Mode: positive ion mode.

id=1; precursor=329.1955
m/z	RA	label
79.053	211	C6H7+
81.069	89	C6H9+
83.085	32
91.052	60
93.069	245	C7H9+
95.084	66
107.085	342	C8H11+
108.087	49
109.100	58
111.080	34
121.100	140	C9H13+
147.118	33
149.132	999	C11H17+
150.135	139
189.165	148
207.175	36
Interpretation: C17H29O6+; most likely C17H28O6 as [M+H]+. No structure assigned. This scan alone may not settle the call. RT 4.0 min.

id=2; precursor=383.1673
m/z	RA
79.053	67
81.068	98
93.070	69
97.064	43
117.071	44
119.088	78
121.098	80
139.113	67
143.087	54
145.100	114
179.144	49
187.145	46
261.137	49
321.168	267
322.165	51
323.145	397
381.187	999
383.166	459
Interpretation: Composition C17H28NaO8+; not identified further. This scan alone may not settle the call. RT 3.7 min.

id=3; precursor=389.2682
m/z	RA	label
93.069	137	C7H9+
107.084	299	C8H11+
109.100	122	C8H13+
119.084	133
121.101	117	C9H13+
145.100	165	C11H13+
147.116	232	C11H15+
149.132	999	C11H17+
150.135	116
189.164	312	C14H21+
199.150	108
309.259	107
325.252	441	C23H33O+ loss of CH2O2 + H2O
326.254	128
353.245	163	C24H33O2+ loss of 2 H2O
355.262	130
371.259	543
372.261	182
Interpretation: C24H37O4+; most likely C24H36O4 as [M+H]+. No structure assigned. Likely class: Steroids and steroid derivatives. RT 4.0 min.
Possible structures for C24H36O4 [M+H]+ (probability): 0.35 3,12-Diketocholanic acid, CC(CCC(=O)O)C1CCC2C3CCC4CC(=O)CCC4(C)C3CC(=O)C12C | 0.04 7,12-Dioxo-5beta-cholan-24-oic acid, CC(CCC(=O)O)C1CCC2C3C(=O)CC4CCCCC4(C)C3CC(=O)C12C | 0.03 3,11-Dioxo-5beta-cholan-24-oic Acid, CC(CCC(=O)O)C1CCC2C3CCC4CC(=O)CCC4(C)C3C(=O)CC12C | 0.58 other

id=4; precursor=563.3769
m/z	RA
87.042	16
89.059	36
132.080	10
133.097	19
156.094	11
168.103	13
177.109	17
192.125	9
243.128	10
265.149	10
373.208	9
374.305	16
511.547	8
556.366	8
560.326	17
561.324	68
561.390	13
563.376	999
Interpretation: Composition C27H56NaO10+; not identified further. Another ion of the same compound would help confirm this. RT 3.6 min.

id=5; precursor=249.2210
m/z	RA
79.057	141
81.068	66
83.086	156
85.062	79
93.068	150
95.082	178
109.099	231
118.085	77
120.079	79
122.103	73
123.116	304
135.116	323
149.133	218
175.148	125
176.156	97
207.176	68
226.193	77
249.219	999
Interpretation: Low-mass fragments fit 135.116 C10H15+, 123.116 C9H15+. RT 4.1 min.

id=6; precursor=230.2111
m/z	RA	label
79.057	29
109.101	29
139.110	39
149.128	45
157.162	37
165.159	32
171.116	29
174.069	25
184.204	82
185.210	27
202.216	791	C12H28NO+ loss of CO
203.222	100
212.202	285
230.210	999	C13H28NO2+ precursor
Interpretation: C13H28NO2+; most likely C13H27NO2 as [M+H]+. No structure assigned. This scan alone may not settle the call. RT 4.1 min.

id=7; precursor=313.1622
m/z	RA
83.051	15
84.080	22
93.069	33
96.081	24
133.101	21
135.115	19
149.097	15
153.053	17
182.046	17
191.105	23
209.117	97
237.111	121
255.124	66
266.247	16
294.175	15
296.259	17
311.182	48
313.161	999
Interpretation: Low-mass fragments fit 133.101 C10H13+, 93.069 C7H9+, 84.080 C5H10N+. RT 3.7 min.

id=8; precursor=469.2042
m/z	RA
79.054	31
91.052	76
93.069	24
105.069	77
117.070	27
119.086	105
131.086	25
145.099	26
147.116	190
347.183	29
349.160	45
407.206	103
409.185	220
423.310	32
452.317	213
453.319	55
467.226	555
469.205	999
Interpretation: Low-mass fragments fit 147.116 C11H15+, 79.054 C6H7+. RT 3.7 min.

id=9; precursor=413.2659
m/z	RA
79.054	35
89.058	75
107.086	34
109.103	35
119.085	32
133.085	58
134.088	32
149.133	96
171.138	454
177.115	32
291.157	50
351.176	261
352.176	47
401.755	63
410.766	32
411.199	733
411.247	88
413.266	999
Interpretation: Best ion formula, uncertain: C24H38NaO4+. This scan alone may not settle the call. RT 4.0 min.

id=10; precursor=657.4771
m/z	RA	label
99.078	46
107.083	87
117.090	999	C6H13O2+
118.094	53
133.085	190	C6H13O3+
145.101	62	C11H13+
153.067	46
169.105	49
175.133	598	C9H19O3+
233.174	206	C12H25O4+
291.215	67	C15H31O5+
329.193	57
355.269	46
357.145	85
654.287	107
655.284	134
655.319	109
655.396	48
Interpretation: Likely PPG (11), CC(O)COC(C)COC(C)COC(C)COC(C)COC(C)COC(C)COC(C)COC(C)COC(C)COC(C)CO (C33H68O12, [M+H]+). Likely class: Organooxygen compounds. RT 4.2 min.
Possible structures for C33H68O12 [M+H]+ (probability): 0.76 PPG (11), CC(O)COC(C)COC(C)COC(C)COC(C)COC(C)COC(C)COC(C)COC(C)COC(C)COC(C)CO | 0.24 other

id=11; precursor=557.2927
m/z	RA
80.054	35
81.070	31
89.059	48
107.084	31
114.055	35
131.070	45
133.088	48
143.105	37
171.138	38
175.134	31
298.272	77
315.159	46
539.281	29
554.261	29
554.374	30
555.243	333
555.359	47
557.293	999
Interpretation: Low-mass fragments fit 131.070 C6H11O3+, 114.055 C5H8NO2+, 89.059 C4H9O2+, 81.070 C6H9+. RT 3.6 min.

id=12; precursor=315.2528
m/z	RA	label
79.051	112
85.101	199	C6H13+
95.084	217	C7H11+
107.085	110	C8H11+
109.101	115	C8H13+
111.079	91	C7H11O+
113.095	356	C7H13O+
131.084	133	C10H11+
135.119	133
137.135	154
161.135	115
165.128	95
167.142	97	C11H19O+
261.221	92
279.192	129
279.230	999	C18H31O2+ loss of 2 H2O
280.235	330
295.227	104
Interpretation: C18H35O4+; most likely C18H34O4 as [M+H]+. No structure assigned. RT 4.1 min.

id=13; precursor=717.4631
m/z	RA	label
89.059	104	C4H9O2+ (*CCOCCO)
133.085	109	C6H13O3+ (*CCOCCOCCO)
171.138	999	C10H19O2+ (*CCOC(=O)CCCCCCC)
172.141	108
177.111	62	C8H17O4+ (*CCOCCOCCOCCO)
Interpretation: Likely CCCCCCCC(=O)OCCOCCOCCOCCOCCOCCOCCOCCOCCOCCOCCOCCOCCO (C34H68O15, [M+H]+). Likely class: Fatty Acyls. RT 3.9 min.
Possible structures for C34H68O15 [M+H]+ (probability): 0.75 CCCCCCCC(=O)OCCOCCOCCOCCOCCOCCOCCOCCOCCOCCOCCOCCOCCO | 0.25 other

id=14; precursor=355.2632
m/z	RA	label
95.084	67
105.070	55	C8H9+
107.084	59
117.069	47	C9H9+
131.086	67
145.101	395	C11H13+
146.104	58
149.135	122
159.117	158
185.134	51
199.143	81
213.163	55	C16H21+
227.182	50
245.152	62	C16H21O2+
309.257	550	C23H33+ loss of CH2O2
310.259	156
337.251	90	C24H33O+ loss of H2O
355.263	999	C24H35O2+ precursor
Interpretation: Composition C24H35O2+; not identified further. This scan alone may not settle the call. RT 4.0 min.
Possible structures for C24H38O4 [M+H-2H2O]+ (probability): 0.11 3a,7k-chenodeoxy-cholic-acid, CC(CCC(=O)O)C1CCC2C3C(=O)CC4CC(O)CCC4(C)C3CCC12C | 0.89 other

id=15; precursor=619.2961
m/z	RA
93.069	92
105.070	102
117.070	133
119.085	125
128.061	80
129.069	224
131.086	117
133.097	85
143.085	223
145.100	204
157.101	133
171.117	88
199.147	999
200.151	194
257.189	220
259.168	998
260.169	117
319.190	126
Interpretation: Low-mass fragments fit 157.101 C12H13+, 143.085 C11H11+, 129.069 C10H9+, 119.085 C9H11+, 105.070 C8H9+, 93.069 C7H9+. RT 4.1 min.

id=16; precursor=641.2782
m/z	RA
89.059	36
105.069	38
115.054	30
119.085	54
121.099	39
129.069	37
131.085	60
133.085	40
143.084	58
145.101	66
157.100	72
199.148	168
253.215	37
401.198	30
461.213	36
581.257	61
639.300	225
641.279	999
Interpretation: Mass differences fit C6H12O6 to 461.213. Low-mass fragments fit 157.100 C12H13+, 145.101 C11H13+, 131.085 C10H11+, 129.069 C10H9+, 119.085 C9H11+, 115.054 C9H7+, 105.069 C8H9+, 89.059 C4H9O2+. RT 4.1 min.

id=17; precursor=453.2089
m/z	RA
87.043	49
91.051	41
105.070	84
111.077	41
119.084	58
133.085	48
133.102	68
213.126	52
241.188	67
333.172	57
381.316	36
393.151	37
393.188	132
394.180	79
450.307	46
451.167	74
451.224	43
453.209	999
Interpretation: Composition C21H34NaO9+; not identified further. RT 3.6 min.

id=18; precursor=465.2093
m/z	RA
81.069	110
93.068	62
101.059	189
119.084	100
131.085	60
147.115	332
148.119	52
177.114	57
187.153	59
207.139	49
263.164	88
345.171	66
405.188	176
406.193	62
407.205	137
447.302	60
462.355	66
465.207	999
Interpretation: Best ion formula, uncertain: C22H34NaO9+. RT 3.7 min.

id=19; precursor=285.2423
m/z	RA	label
79.054	368	C6H7+
81.069	988	C6H9+
83.083	211
85.063	175	C5H9O+
91.053	141	C7H7+
93.069	276	C7H9+
95.085	999	C7H11+
98.984	237
105.070	228	C8H9+
107.084	171
109.100	731	C8H13+
121.100	359
123.119	195
133.099	211
135.115	765
149.132	450	C11H17+
175.148	160
249.221	201
Interpretation: Composition C17H33O3+; not identified further. This scan alone may not settle the call. RT 4.1 min.

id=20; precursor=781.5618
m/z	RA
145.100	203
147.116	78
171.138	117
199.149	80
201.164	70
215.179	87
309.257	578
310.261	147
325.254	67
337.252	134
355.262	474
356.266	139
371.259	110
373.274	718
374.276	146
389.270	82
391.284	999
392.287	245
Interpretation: Composition C48H77O8+; not identified further. RT 4.0 min.

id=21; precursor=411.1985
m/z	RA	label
79.054	73	C6H7+
81.067	31
93.069	128	C7H9+
95.084	39	C7H11+
107.085	142	C8H11+
119.085	119	C9H11+
121.100	74	C9H13+
149.132	240	C11H17+
150.135	31
171.136	86
189.163	31	C14H21+
289.177	26	C16H26NaO3+
291.159	55	C17H23O4+
349.200	136
351.178	321	C19H27O6+ loss of H5NaO2
352.179	47
409.220	588
411.198	999	C19H32NaO8+ precursor
Interpretation: C19H32NaO8+; most likely C19H32O8 as [M+Na]+. No structure assigned. Likely class: Carboxylic acids and derivatives. RT 4.0 min.

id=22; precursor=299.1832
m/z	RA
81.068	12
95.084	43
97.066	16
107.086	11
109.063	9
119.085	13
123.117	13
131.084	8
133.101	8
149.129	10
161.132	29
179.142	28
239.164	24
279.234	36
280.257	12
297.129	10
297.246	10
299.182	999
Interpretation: Composition C14H28NaO5+; not identified further. Another ion of the same compound would help confirm this. RT 3.7 min.

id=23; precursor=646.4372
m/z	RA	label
89.059	68	C4H9O2+ (*CCOCCO)
133.085	79	C6H13O3+ (*CCOCCOCCO)
171.138	999	C10H19O2+ (*CCOC(=O)CCCCCCC)
172.141	91
177.111	50	C8H17O4+ (*CCOCCOCCOCCO)
629.409	105	C30H61O13+ loss of NH3
646.435	184	C30H64NO13+ precursor
Interpretation: Likely CCCCCCCC(=O)OCCOCCOCCOCCOCCOCCOCCOCCOCCOCCOCCO (C30H60O13, [M+NH4]+). Likely class: Fatty Acyls. RT 3.9 min.
Possible structures for C30H60O13 [M+NH4]+ (probability): 0.73 CCCCCCCC(=O)OCCOCCOCCOCCOCCOCCOCCOCCOCCOCCOCCO | 0.07 CCCCC(CC)C(=O)OCCOCCOCCOCCOCCOCCOCCOCCOCCOCCOCCO | 0.20 other

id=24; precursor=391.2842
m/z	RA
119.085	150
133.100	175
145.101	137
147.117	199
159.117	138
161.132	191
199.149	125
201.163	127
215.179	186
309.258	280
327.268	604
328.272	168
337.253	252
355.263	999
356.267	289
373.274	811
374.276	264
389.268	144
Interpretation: C24H39O4+; most likely C24H38O4 as [M+H]+. No structure assigned. RT 3.8 min.

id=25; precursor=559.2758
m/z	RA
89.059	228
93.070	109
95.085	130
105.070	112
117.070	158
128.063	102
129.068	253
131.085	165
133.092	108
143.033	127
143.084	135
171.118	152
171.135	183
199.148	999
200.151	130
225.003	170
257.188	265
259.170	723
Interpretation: Low-mass fragments fit 143.084 C11H11+, 131.085 C10H11+, 117.070 C9H9+, 105.070 C8H9+, 95.085 C7H11+, 93.070 C7H9+, 89.059 C4H9O2+. RT 4.1 min.

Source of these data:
Sample origin: Homo sapiens
MS platform: maXis
Sample metadata: extract: 90% ethanol; material: feces (swab extract)
Data set: AMG 500 09202016
Tags: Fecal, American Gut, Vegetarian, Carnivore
